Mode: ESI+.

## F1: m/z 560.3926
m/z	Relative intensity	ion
560.3909	999	C31H55NNaO6+ (precursor)
558.3745	384
503.3341	51	C28H48NaO6+ loss of C3H7N
451.2342	79
449.2726	44
448.2686	116	C23H39NNaO6+
447.2507	24
446.2475	58
419.2570	24
391.2093	48	C20H32NaO6+
388.2443	38	C21H35NNaO4+
381.3380	23	C24H45O3+
369.2240	63	C18H34NaO6+
336.1403	56	C15H23NNaO6+
320.1485	30	C15H23NNaO5+
280.0808	25
279.0889	51
276.1194	42	C13H19NNaO4+
257.1008	27
239.0925	81	C12H15O5+
236.1260	114	C11H19NNaO3+
232.1423	24
208.1351	44	C12H18NO2+
207.1375	30
198.0800	33
197.0803	245
191.1063	49	C12H15O2+
181.1199	99	C9H18NaO2+
180.0725	33
179.0710	389	C10H11O3+
176.1457	32
161.0616	28
151.0743	114
150.1245	34	C8H17NNa+
133.0646	35	C9H9O+
109.0648	23	C7H9O+
Interpretation: Best ion formula, uncertain: C31H55NNaO6+. (p = 0.59). It comes off at 10.3 min.

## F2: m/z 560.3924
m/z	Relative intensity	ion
560.3923	999	C31H55NNaO6+ (precursor)
558.4984	38
558.3755	321
504.3376	43
500.3834	38
451.2304	34
449.2804	45
448.2649	69	C23H39NNaO6+
446.2563	37
391.2064	66
387.2695	34	C19H40NaO6+
369.2249	47
367.2463	34
336.1438	58	C15H23NNaO6+
323.1355	37
320.1459	49	C15H23NNaO5+
279.0857	58
258.1035	37
257.1049	89
236.1299	39	C13H18NO3+
229.1238	34	C15H17O2+
221.1579	34
209.1257	32
208.1349	37	C12H18NO2+
198.0846	52
197.0822	320	C10H13O4+
184.0718	45
181.1235	32	C11H17O2+
180.0722	55
179.0715	166	C10H11O3+
161.0639	36
151.0728	42	C7H12NaO2+
133.0672	43
124.0486	36
121.0652	43	C8H9O+
85.9957	35
Interpretation: Best ion formula, uncertain: C31H55NNaO6+. (p = 0.59). It comes off at 10.2 min.

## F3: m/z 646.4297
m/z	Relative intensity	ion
646.4308	999	C35H61NNaO8+ (precursor)
644.4180	105
643.4521	22
642.4551	19
589.3855	19
588.4092	41
587.4066	70
586.4085	188	C33H57NNaO6+ loss of C2H4O2
534.3044	68	C27H45NNaO8+
527.3878	22
526.3887	57
475.2897	29
474.2807	147	C25H41NNaO6+
414.2599	57
363.1595	21
362.1557	39	C17H25NNaO6+
331.1820	19
302.1392	21
284.1491	21
281.1617	34
280.1558	99	C15H22NO4+
262.1464	81	C15H20NO3+
244.1340	40	C15H18NO2+
241.1052	20	C10H18NaO5+
236.1376	27
235.1342	38	C14H19O3+
234.1508	102	C14H20NO2+
232.1355	34	C14H18NO2+
223.0995	20
217.1269	25
216.1419	76
205.0874	23	C12H13O3+
195.1002	23	C9H16NaO3+
190.1591	30	C13H20N+
189.1280	46	C13H17O+
121.0656	22	C8H9O+
Interpretation: Likely formula C35H61NO8 ([M+Na]+, ion C35H61NNaO8+). (p = 0.70). It comes off at 10.3 min.

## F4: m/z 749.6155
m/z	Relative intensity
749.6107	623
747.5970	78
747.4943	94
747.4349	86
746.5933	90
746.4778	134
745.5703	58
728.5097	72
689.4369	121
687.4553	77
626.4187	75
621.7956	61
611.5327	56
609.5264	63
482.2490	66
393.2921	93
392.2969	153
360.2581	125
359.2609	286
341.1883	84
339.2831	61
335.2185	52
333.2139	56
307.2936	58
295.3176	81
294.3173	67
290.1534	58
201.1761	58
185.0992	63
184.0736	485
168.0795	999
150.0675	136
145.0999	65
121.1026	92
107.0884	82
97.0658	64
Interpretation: Small ions: 121.1026 C9H13+, 97.0658 C6H9O+. Candidate ion formulas, none certain: C41H86N2O7P+, score 0.11. It comes off at 10.0 min.

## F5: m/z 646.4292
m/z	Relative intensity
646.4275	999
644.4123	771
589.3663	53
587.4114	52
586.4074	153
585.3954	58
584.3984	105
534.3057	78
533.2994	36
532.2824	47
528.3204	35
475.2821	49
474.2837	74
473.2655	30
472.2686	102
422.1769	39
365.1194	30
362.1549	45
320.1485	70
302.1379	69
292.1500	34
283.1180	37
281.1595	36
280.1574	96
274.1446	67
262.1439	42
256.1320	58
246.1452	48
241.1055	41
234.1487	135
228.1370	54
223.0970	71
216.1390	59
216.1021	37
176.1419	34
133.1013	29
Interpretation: Best ion formula, uncertain: C35H61NNaO8+. A better scan would help confirm this. It comes off at 10.3 min.

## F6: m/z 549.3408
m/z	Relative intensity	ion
549.3400	999	C29H50NaO8+ (precursor)
547.3794	28
546.3783	18
493.2841	13
491.3324	15	C27H48NaO6+ loss of C2H2O2
490.3213	34
489.3179	88	C27H46NaO6+ loss of C2H4O2
437.2143	43	C21H34NaO8+
433.2582	36	C23H38NaO6+
379.2122	21
378.1955	20
377.1969	69	C19H30NaO6+
336.2047	15
321.1307	20	C15H22NaO6+
243.0861	13
232.1288	13
226.0777	20
225.0756	200
208.0679	22
207.0659	129	C11H11O4+
197.0810	36	C10H13O4+
191.1093	22
189.0543	46	C11H9O3+
185.0832	59
184.0745	13
183.0659	24	C9H11O4+
180.0722	27
179.0704	120	C10H11O3+
167.0679	35	C7H12NaO3+
162.0630	18
161.0595	170	C10H9O2+
151.0758	22	C9H11O2+
139.0753	25	C8H11O2+
135.0805	13	C9H11O+
135.0405	14
133.0653	46	C9H9O+
Interpretation: Best ion formula, uncertain: C29H50NaO8+. (p = 0.63). It comes off at 10.0 min.

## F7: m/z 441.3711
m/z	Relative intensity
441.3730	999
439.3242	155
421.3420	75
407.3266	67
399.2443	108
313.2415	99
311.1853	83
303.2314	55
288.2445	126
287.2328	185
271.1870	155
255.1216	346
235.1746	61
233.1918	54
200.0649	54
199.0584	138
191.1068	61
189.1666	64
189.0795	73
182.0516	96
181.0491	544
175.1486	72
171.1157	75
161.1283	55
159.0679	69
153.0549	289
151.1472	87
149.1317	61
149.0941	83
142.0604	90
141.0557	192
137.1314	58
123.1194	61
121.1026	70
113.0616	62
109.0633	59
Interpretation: Best ion formula, uncertain: C30H49O2+. A better scan would help confirm this. Much of the strong signal is not assigned to this ion. It comes off at 10.2 min.

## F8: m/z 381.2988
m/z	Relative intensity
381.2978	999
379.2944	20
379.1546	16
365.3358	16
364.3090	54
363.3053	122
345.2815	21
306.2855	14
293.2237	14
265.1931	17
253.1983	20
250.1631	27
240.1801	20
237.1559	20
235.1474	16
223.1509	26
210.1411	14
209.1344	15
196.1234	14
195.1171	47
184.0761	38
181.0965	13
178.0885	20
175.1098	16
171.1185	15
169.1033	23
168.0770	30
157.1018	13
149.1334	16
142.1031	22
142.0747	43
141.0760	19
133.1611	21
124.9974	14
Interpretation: Small ions: 157.1018 C12H13+, 149.1334 C11H17+, 141.0760 C5H9N4O+. It comes off at 9.9 min.

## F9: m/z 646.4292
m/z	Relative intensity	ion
646.4305	999	C35H61NNaO8+ (precursor)
644.4125	201
590.4059	22
589.3723	21	C32H54NaO8+ loss of C3H7N
587.4109	79
586.4085	196	C33H57NNaO6+ loss of C2H4O2
584.3949	23
535.3027	25
534.3087	28	C27H45NNaO8+
527.3904	25
526.3878	60
475.2867	52
474.2807	104	C25H41NNaO6+
473.2708	21
472.2701	26	C25H39NNaO6+
417.2240	26	C22H34NaO6+
414.2640	60	C23H37NNaO4+
396.2746	47
362.1589	32	C17H25NNaO6+
305.1695	23
298.1642	22
284.1495	46
281.1584	43
280.1556	138	C15H22NO4+
262.1451	155	C15H20NO3+
260.1298	22	C15H18NO3+
244.1345	56	C15H18NO2+
235.1537	29
234.1495	77	C14H20NO2+
223.0972	130	C12H15O4+
218.1516	41	C12H21NNaO+
217.1242	28	C14H17O2+
216.1406	117
205.0880	87	C12H13O3+
189.1275	39	C13H17O+
177.0915	23	C11H13O2+
Interpretation: Best ion formula, uncertain: C35H61NNaO8+. (p = 0.69). It comes off at 10.3 min.

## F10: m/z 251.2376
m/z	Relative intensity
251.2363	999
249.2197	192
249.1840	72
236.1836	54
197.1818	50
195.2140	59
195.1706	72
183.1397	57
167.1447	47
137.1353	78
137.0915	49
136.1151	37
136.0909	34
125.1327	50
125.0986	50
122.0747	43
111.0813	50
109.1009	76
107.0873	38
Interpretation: Best ion formula, uncertain: C17H31O+. It comes off at 9.8 min.

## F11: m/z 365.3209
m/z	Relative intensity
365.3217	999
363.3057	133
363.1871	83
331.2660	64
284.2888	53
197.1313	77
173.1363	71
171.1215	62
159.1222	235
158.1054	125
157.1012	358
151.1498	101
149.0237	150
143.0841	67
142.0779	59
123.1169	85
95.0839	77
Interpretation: Composition C27H41+; not identified further. Another ion of the same compound would help confirm this. It comes off at 10.1 min.

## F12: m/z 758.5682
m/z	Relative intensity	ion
758.5666	190	C42H81NO8P+ (precursor)
756.5620	64
756.4892	69
755.5925	52
742.5441	46	C41H77NO8P+ loss of CH4
741.5186	48
740.5272	54
739.5347	26
725.5356	39
724.5276	42	C41H75NO7P+ loss of CH6O
697.4781	38
643.4236	38
624.3953	26
578.5630	40
578.4703	25
576.5004	48	C36H66NO4+
575.5273	51
560.5014	23
504.3029	27
502.2870	38
465.3155	25
463.2973	44
364.2526	50
361.2750	36
339.3098	45
333.1673	33
305.1079	42
203.1772	25
185.1316	35
185.0767	61
184.0738	999	C5H15NO4P+
168.0819	167	C12H10N+
151.1497	36
146.9807	27
124.9985	56
120.9644	35
Interpretation: Likely the lipid PC 34:2 (C42H80NO8P, [M+H]+). (p = 0.82). It comes off at 10.1 min.

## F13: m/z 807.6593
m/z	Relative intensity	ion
807.6548	197	C44H92N2O8P+ (precursor)
805.6799	48
805.6174	36
805.5786	28
805.4799	97
804.4789	105
804.2976	25
803.6636	30
802.9670	26
791.5731	37
788.5074	48
745.4650	35
744.4777	26
621.5070	50
605.5161	30
604.4937	28
603.5013	52
549.3391	27
468.3852	28
453.3189	25
449.3372	33
399.3189	34
361.2914	30
332.1902	40
278.1840	25
277.1837	38
203.1756	37
185.0773	160
184.0743	999	C5H15NO4P+
168.0778	133	C5H15NO3P+
166.0586	41
145.1038	27
124.9993	37
116.0611	27
106.9445	26
94.9427	27
Interpretation: Best ion formula, uncertain: C44H92N2O8P+. Likely class: Glycerophospholipids. (p = 0.75). It comes off at 10.0 min.

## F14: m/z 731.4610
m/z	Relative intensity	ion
731.4564	684	C37H68N2O10P+ (precursor)
729.7294	79
729.5778	81
729.4212	116
729.3676	62
727.4845	88
700.5275	88
672.4513	87
671.4299	148	C36H64O9P+ loss of CH4N2O
670.4268	189
650.4141	91
610.4097	149	C30H61NO9P+
563.2599	92
558.2992	221
517.2993	59
498.2850	72	C22H45NO9P+
452.2836	110
378.2672	115
377.2949	58
366.1303	79
359.2539	139	C18H35N2O5+
347.1872	77
346.1697	108
339.2919	117
318.1710	84	C18H24NO4+
311.2599	63
240.1183	79
186.0798	95
185.0813	102	C9H13O4+
184.0743	999	C5H15NO4P+
178.0857	79	C10H12NO2+
168.0790	300	C5H15NO3P+
155.0203	88	C3H7O7+
136.0824	79
121.1031	61
103.0823	79
Interpretation: Tentatively the lipid PS 31:4 (C37H64NO10P, [M+NH4]+). (p = 0.58). It comes off at 9.9 min.

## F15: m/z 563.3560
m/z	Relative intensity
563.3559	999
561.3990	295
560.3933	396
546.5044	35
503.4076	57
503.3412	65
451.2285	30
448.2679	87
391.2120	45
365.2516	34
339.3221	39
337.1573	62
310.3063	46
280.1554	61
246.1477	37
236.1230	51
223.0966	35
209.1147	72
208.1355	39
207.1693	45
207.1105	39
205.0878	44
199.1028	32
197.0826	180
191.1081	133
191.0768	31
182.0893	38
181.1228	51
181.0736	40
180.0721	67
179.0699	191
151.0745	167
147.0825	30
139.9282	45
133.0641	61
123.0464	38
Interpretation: Best ion formula, uncertain: C30H52NaO8+. A better scan would help confirm this. It comes off at 10.2 min.

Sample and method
Organism or sample type: Tunicata
Acquired on: Bruker Maxis qTOF
Preparation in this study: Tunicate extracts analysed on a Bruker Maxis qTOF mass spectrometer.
Method: Bruker Maxis qTOF
Material: tunicate extract
Setting: South Africa marine collection
Title: South African Tunicate Collection
